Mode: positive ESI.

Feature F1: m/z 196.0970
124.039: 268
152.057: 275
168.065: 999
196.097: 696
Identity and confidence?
Likely formula C10H14NO3 ([M]+, ion C10H14NO3+). Estimated probability 0.84. RT = 20 s.
Peak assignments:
  196.097 C10H14NO3+ (precursor)
  168.065 C8H10NO3+ (C2H4 lost)
  124.039 C6H6NO2+ (C4H8O lost)
Possible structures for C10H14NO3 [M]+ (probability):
  CCOC(=O)c1ccc[n+](CCO)c1 (in silico), p=17%
  CCOC(=O)c1cc[n+](CCO)cc1 (in silico), p=4%
  other, p=79%

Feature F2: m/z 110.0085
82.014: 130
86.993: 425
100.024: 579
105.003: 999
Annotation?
Likely magnesium adduct ion: MgC3H4NO2+. Estimated probability 0.96. RT = 21 s

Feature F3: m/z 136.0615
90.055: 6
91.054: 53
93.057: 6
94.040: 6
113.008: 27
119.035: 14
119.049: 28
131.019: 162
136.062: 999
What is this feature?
The ion is C5H6N5+. RT = 22 s

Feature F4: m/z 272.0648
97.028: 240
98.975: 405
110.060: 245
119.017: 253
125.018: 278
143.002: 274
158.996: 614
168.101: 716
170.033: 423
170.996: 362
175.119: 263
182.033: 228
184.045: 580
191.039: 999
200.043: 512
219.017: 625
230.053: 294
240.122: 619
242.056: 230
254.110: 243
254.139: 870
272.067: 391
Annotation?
Low-mass fragments fit 110.060 C6H8NO+, 97.028 C5H5O2+. RT = 23 s

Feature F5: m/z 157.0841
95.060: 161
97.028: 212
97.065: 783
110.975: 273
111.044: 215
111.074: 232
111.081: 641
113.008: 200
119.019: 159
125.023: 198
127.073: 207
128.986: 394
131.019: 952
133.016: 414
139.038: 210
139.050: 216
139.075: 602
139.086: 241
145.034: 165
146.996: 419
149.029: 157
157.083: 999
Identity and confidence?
Losses from the precursor: CH2O to 127.073. Low-mass fragments fit 111.044 C6H7O2+, 97.065 C6H9O+, 97.028 C5H5O2+, 95.060 C5H7N2+. RT = 23 s

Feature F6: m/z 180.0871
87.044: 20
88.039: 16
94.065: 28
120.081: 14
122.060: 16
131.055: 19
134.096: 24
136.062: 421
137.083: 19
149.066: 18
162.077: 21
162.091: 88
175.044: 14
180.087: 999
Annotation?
Tentative composition C7H10N5O+. Estimated probability 0.61. RT = 25 s.
Peak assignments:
  180.087 C7H10N5O+ (precursor)
  162.077 C7H8N5+ (H2O lost)
  136.062 C5H6N5+ (C2H4O lost)
Possible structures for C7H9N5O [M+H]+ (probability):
  2-(6-aminopurin-9-yl)ethanol, Nc1ncnc2c1ncn2CCO, p=29%
  2-(6-imino-7H-purin-1-yl)ethanol, N=c1c2[nH]cnc2ncn1CCO, p=11%
  other, p=60%

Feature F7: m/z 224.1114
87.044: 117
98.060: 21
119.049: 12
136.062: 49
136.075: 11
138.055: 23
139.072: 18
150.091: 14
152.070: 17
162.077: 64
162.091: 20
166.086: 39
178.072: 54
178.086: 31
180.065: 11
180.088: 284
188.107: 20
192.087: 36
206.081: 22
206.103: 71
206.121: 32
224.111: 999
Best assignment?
Low-mass fragments fit 150.091 C9H12NO+, 98.060 C5H8NO+, 87.044 C4H7O2+. RT = 26 s

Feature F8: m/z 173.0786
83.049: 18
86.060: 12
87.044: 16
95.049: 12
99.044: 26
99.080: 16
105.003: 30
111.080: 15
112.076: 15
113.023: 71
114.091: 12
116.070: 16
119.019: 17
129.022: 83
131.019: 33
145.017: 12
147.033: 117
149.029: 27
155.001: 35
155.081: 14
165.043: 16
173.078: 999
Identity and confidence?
Low-mass fragments fit 116.070 C5H10NO2+, 113.023 C5H5O3+, 99.080 C6H11O+, 99.044 C5H7O2+. RT = 26 s

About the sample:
Source given for the study: Homo sapiens
MS platform: Q Exactive
Setting: house
Extract: ethanol
Material: surface swab
Dataset: Homechem LCMS data
Repository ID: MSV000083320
